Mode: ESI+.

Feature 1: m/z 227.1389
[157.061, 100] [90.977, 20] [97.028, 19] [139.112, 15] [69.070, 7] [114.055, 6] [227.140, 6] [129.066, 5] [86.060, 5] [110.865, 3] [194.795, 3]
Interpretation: Likely pentobarbital, CCCC(C)C1(CC)C(=O)NC(=O)NC1=O (C11H18N2O3, [M+H]+). (p = 0.81). Retention 5.0 min.
Possible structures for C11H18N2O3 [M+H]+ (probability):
  pentobarbital, CCCC(C)C1(CC)C(=O)NC(=O)NC1=O (0.81)
  5-ethyl-5-pentan-3-yl-1,3-diazinane-2,4,6-trione, CCC(CC)C1(CC)C(=O)NC(=O)NC1=O (0.04)
  Amobarbital, CCC1(CCC(C)C)C(=O)N=C(O)NC1=O (0.03)
  none of these (0.12)
Annotated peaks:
  69.070: C5H9+ (loss of C6H10N2O3)
  86.060: C4H8NO+ (loss of C7H11NO2)
  97.028: C5H5O2+ (loss of C6H14N2O)
  114.055: C5H8NO2+ (loss of C6H11NO)
  129.066: C5H9N2O2+ (loss of C6H10O)
  139.112: C9H15O+ (loss of C2H4N2O2)
  157.061: C6H9N2O3+ (*C1(CC)C(=O)NC(=O)NC1=O)
  227.140: C11H19N2O3+ (precursor)

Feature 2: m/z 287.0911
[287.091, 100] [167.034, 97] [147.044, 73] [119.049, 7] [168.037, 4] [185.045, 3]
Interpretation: Likely Sakuranetin, COc1cc(O)c2c(c1)OC(c1ccc(O)cc1)CC2=O (C16H14O5, [M+H]+). (p = 0.74). Retention 5.0 min.
Possible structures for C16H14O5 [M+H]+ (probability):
  Sakuranetin, COc1cc(O)c2c(c1)OC(c1ccc(O)cc1)CC2=O (0.74)
  none of these (0.26)
Annotated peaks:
  119.049: C8H7O+ (loss of C8H8O4)
  147.044: C9H7O2+ (loss of C7H8O3)
  167.034: C8H7O4+ (loss of C8H8O)
  287.091: C16H15O5+ (precursor)

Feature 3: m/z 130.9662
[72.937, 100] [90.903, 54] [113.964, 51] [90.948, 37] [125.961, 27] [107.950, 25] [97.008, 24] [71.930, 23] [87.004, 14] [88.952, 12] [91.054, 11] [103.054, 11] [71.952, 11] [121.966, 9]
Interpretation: Likely inorganic or metal-containing ion. (p = 0.80). Retention 5.0 min.

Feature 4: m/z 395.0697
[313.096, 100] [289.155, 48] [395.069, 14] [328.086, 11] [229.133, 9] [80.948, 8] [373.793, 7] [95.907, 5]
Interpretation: C20H15N2O5S+; most likely C20H14N2O5S as [M+H]+. No structure assigned. This scan alone may not settle the call. (p = 0.80). Retention 5.1 min.
Possible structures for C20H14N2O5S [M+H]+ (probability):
  1-amino-4-anilino-9,10-dioxoanthracene-2-sulfonic acid, Nc1c(S(=O)(=O)O)cc(Nc2ccccc2)c2c1C(=O)c1ccccc1C2=O (0.36)
  none of these (0.64)
Annotated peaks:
  313.096: C20H13N2O2+ (loss of H2O3S)
  395.069: C20H15N2O5S+ (precursor)

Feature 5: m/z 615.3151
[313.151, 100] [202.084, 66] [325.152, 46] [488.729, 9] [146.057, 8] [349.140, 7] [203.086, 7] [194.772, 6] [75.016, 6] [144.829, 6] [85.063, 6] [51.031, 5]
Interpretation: Likely Urobilinogen, CCC1=C(C)C(Cc2[nH]c(Cc3[nH]c(CC4NC(=O)C(C)=C4CC)c(C)c3CCC(=O)O)c(CCC(=O)O)c2C)NC1=O (C33H44N4O6, [M+Na]+). (p = 0.72). Retention 5.1 min.
Possible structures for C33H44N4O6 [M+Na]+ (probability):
  Urobilinogen, CCC1=C(C)C(Cc2[nH]c(Cc3[nH]c(CC4NC(=O)C(C)=C4CC)c(C)c3CCC(=O)O)c(CCC(=O)O)c2C)NC1=O (0.72)
  CCC1=C(C)C(Cc2[nH]c(Cc3[nH]c(CC4NC(=O)C(CC)=C4C)c(C)c3CCC(=O)O)c(CCC(=O)O)c2C)NC1=O (0.08)
  none of these (0.20)
Annotated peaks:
  146.057: C7H9NNaO+
  202.084: C10H13NNaO2+
  313.151: C13H21N4O5+

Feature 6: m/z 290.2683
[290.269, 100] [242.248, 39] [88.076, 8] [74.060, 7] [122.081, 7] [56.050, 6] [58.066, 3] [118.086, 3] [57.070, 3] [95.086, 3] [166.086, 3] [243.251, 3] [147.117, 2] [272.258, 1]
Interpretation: C16H36NO3+; most likely C16H35NO3 as [M+H]+. No structure assigned. (p = 0.89). Retention 5.1 min.
Possible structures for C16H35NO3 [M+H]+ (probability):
  N,N-bis(2-hydroxyethyl)dodecan-1-amine oxide, CCCCCCCCCCCC[N+]([O-])(CCO)CCO (0.49)
  none of these (0.51)
Annotated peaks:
  56.050: C3H6N+
  57.070: C4H9+
  58.066: C3H8N+
  74.060: C3H8NO+
  88.076: C4H10NO+
  95.086: C7H11+ (loss of C9H25NO3)
  118.086: C5H12NO2+ (loss of C11H24O)
  122.081: C4H12NO3+ (loss of C12H24)
  147.117: C11H15+ (loss of C5H21NO3)
  242.248: C15H32NO+ (loss of CH4O2)
  290.269: C16H36NO3+ (precursor)

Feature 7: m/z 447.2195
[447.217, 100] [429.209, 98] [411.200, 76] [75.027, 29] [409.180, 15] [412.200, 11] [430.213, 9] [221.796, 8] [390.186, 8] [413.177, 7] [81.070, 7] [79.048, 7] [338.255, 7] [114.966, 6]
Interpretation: Mass differences fit H2O to 429.209. Small ions: 81.070 C6H9+. Tentative formulas, best first: C19H36NaO10+ (score 0.47, explains 42%); C25H35O5S+ (score 0.34, explains 51%). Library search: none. Retention 5.1 min.

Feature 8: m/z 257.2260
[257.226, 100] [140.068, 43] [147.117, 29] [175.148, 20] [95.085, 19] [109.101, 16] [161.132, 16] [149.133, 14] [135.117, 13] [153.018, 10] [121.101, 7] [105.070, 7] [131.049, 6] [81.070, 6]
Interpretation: Composition C19H29+; not identified further. (p = 1.00). Retention 5.1 min.
Possible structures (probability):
  Androstane-3,17-diol, CC12CCC3C(CCC4CC(O)CCC43C)C1CCC2O as [M+H-2H2O]+ (0.30)
  Androstenol, CC12C=CCC1C1CCC3CC(O)CCC3(C)C1CC2 as [M+H-H2O]+ (0.11)
  CC12CCCC=C1CCC1C2CCC2(C)C(O)CCC12 as [M+H-H2O]+ (0.09)
  CC12CCCCC1=CCC1C2=CCC2(C)CCCC12 as [M+H]+ (0.04)
  none of these (0.46)
Annotated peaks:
  81.070: C6H9+ (loss of C13H20)
  95.085: C7H11+ (loss of C12H18)
  105.070: C8H9+ (loss of C11H20)
  109.101: C8H13+ (loss of C11H16)
  121.101: C9H13+ (loss of C10H16)
  135.117: C10H15+ (loss of C9H14)
  147.117: C11H15+ (loss of C8H14)
  149.133: C11H17+ (loss of C8H12)
  161.132: C12H17+ (loss of C7H12)
  175.148: C13H19+ (loss of C6H10)
  257.226: C19H29+ (precursor)

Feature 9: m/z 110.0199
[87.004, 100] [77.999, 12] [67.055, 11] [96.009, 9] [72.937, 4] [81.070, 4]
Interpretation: Probably not a sample metabolite as such: magnesium adduct ion, MgC2H4N3O+. This scan alone may not settle the call. (p = 0.90). Retention 5.2 min.

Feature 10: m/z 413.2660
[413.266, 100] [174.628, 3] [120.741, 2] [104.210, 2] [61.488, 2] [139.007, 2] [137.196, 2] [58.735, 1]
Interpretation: Best ion formula, uncertain: C24H38NaO4+. This scan alone may not settle the call. Retention 5.2 min.

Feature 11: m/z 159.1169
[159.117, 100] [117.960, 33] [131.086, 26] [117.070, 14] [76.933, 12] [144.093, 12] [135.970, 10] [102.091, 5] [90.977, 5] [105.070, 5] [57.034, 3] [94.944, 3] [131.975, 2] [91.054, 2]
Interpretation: Composition C12H15+; not identified further. This scan alone may not settle the call. Retention 5.2 min.

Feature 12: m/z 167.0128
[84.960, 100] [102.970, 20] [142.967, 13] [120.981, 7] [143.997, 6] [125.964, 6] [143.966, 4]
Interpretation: Likely inorganic or metal-containing ion. (p = 0.80). Retention 5.3 min.

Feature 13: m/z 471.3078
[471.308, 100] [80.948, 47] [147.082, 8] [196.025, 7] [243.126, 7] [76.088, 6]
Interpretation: Best ion formula, uncertain: C27H44NaO5+. This scan alone may not settle the call. Retention 5.3 min.

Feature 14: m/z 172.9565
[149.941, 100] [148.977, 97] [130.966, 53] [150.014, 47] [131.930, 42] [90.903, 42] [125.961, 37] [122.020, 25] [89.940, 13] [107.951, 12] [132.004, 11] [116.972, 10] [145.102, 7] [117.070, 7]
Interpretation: Likely inorganic or metal-containing ion. (p = 0.80). Retention 5.3 min.

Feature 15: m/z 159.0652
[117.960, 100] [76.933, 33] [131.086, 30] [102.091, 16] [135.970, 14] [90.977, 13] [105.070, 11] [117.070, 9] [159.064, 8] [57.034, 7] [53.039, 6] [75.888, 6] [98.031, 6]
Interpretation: Likely inorganic or metal-containing ion. This scan alone may not settle the call. (p = 0.78). Retention 5.3 min.

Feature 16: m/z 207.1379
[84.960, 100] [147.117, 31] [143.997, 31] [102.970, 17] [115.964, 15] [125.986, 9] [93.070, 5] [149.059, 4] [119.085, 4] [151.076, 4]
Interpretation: Composition C13H19O2+; not identified further. This scan alone may not settle the call. Much of the strong signal is not assigned to this ion. Retention 5.4 min.

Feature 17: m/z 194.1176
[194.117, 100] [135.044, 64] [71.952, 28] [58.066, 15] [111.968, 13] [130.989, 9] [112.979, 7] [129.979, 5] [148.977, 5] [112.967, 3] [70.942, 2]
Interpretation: C11H16NO2+; most likely C11H16NO2 as [M]+. No structure assigned. (p = 0.81). Retention 5.4 min.
Possible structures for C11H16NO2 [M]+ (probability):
  (4-carboxyphenyl)methyl-trimethylazanium, C[N+](C)(C)Cc1ccc(C(=O)O)cc1 (0.48)
  (3-carboxyphenyl)methyl-trimethylazanium, C[N+](C)(C)Cc1cccc(C(=O)O)c1 (0.03)
  none of these (0.49)
Annotated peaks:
  58.066: C3H8N+ (loss of C8H8O2)
  135.044: C8H7O2+ (loss of C3H9N)
  194.117: C11H16NO2+ (precursor)

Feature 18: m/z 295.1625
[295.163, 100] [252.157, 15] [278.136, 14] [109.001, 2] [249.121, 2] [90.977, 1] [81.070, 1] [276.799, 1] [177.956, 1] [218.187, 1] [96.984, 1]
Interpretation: Best ion formula, uncertain: C13H24N2NaO4+. This scan alone may not settle the call. (p = 0.70). Retention 5.4 min.
Annotated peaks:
  81.070: C6H9+
  109.001: C2H2N2NaO2+ (loss of C11H22O2)
  249.121: C11H18N2NaO3+ (loss of C2H6O)
  252.157: C12H23NNaO3+ (loss of HNCO)
  278.136: C13H21NNaO4+ (loss of NH3)
  295.163: C13H24N2NaO4+ (precursor)

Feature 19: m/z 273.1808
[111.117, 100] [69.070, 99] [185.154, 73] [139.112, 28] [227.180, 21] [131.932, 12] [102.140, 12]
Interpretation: Best ion formula, uncertain: C13H25N2O4+. (p = 0.58). Retention 5.4 min.
Annotated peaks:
  69.070: C5H9+
  111.117: C8H15+ (loss of C5H10N2O4)
  139.112: C9H15O+ (loss of C4H10N2O3)
  185.154: C11H21O2+ (loss of C2H4N2O2)

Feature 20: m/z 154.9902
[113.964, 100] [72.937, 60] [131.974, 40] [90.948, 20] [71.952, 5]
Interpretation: Likely inorganic or metal-containing ion. (p = 0.80). Retention 5.5 min.

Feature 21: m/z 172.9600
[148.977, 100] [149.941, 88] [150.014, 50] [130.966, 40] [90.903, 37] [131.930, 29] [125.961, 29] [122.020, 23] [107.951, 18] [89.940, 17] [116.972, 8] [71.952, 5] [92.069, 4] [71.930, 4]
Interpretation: Likely inorganic or metal-containing ion. (p = 0.80). Retention 5.5 min.

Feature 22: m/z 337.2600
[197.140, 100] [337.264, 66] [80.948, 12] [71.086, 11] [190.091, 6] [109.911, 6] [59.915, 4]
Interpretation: Small ions: 71.086 C5H11+. Tentative formulas, best first: C18H33N4O2+ (score 0.22, explains 56%). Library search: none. Retention 5.6 min.

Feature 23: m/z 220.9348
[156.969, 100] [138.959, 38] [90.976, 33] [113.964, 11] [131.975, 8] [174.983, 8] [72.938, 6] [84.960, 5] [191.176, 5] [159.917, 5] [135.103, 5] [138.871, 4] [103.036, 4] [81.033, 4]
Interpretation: Likely inorganic or metal-containing ion. (p = 0.80). Retention 5.6 min.

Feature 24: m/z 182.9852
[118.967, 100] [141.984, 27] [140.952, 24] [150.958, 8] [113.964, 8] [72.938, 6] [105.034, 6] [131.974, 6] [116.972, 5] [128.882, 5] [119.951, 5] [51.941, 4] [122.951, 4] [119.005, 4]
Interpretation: Likely inorganic or metal-containing ion. (p = 0.80). Retention 5.6 min.

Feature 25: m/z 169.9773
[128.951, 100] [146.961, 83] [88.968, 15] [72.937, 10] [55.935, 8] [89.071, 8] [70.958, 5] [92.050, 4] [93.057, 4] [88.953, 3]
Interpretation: Likely inorganic or metal-containing ion. (p = 0.80). Retention 5.6 min.

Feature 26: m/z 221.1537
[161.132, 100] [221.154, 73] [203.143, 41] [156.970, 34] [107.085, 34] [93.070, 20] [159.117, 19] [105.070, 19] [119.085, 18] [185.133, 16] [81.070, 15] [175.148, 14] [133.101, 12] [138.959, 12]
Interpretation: C14H21O2+; most likely C14H20O2 as [M+H]+. No structure assigned. (p = 0.89). Retention 5.7 min.
Possible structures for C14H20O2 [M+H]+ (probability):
  C=C1CCCC2(C)CC3OC(=O)CC3CC12 (0.10)
  none of these (0.90)
Annotated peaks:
  81.070: C6H9+ (loss of C8H12O2)
  93.070: C7H9+ (loss of C7H12O2)
  105.070: C8H9+ (loss of C6H12O2)
  107.085: C8H11+ (loss of C6H10O2)
  119.085: C9H11+ (loss of C5H10O2)
  133.101: C10H13+ (loss of C4H8O2)
  159.117: C12H15+ (loss of C2H6O2)
  161.132: C12H17+ (loss of C2H4O2)
  175.148: C13H19+ (loss of CH2O2)
  185.133: C14H17+ (loss of 2 H2O)
  203.143: C14H19O+ (loss of H2O)
  221.154: C14H21O2+ (precursor)

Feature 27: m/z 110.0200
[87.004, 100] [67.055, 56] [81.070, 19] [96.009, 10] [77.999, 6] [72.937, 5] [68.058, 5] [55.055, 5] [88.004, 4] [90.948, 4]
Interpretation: No confident formula. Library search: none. Retention 5.7 min.

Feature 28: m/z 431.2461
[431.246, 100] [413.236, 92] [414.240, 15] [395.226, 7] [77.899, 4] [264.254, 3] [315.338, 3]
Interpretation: Mass differences fit H2O to 413.236. Tentative formulas, best first: C25H36ClN2O2+ (score 0.60, explains 57%); C22H39O6S+ (score 0.25, explains 57%). The first would be C25H35ClN2O2 as [M+H]+. Under C25H36ClN2O2+: peaks explained: 413.236 C25H34ClN2O+, 395.226 C25H32ClN2+. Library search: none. Retention 5.8 min.

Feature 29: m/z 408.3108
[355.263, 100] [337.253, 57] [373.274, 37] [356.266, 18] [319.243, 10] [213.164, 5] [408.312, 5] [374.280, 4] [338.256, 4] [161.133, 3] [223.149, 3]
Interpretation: Likely 7alpha-hydroxy-3-oxo-5beta-cholan-24-oate, CC(CCC(=O)O)C1CCC2C3C(O)CC4CC(=O)CCC4(C)C3CCC12C or a close isomer (C24H38O4, [M+NH4]+). Likely class: Steroids and steroid derivatives. (p = 0.84). Retention 5.8 min.
Possible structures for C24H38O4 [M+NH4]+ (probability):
  12alpha-hydroxy-3-oxo-5beta-cholan-24-oate, CC(CCC(=O)O)C1CCC2C3CCC4CC(=O)CCC4(C)C3CC(O)C12C (0.28)
  7alpha-hydroxy-3-oxo-5beta-cholan-24-oate, CC(CCC(=O)O)C1CCC2C3C(O)CC4CC(=O)CCC4(C)C3CCC12C (0.21)
  CC(CCC(=O)O)C1CCC2C3CC(=O)C4CC(O)CCC4(C)C3CCC12C (0.03)
  none of these (0.48)
Annotated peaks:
  213.164: C16H21+ (loss of C8H21NO4)
  337.253: C24H33O+ (loss of H9NO3)
  355.263: C24H35O2+ (loss of 2 H2O + NH3)
  373.274: C24H37O3+ (loss of H2O + NH3)
  408.312: C24H42NO4+ (precursor)

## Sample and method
Sample origin: Rattus norvegicus
MS platform: Q Exactive
Study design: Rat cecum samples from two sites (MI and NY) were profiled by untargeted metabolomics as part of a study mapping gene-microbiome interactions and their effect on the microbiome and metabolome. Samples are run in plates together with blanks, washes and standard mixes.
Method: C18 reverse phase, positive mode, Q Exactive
Setting: site NY
Extract: 50% MeOH
Material: cecum
Title: CMI - SEED - Cecum Metabolomics
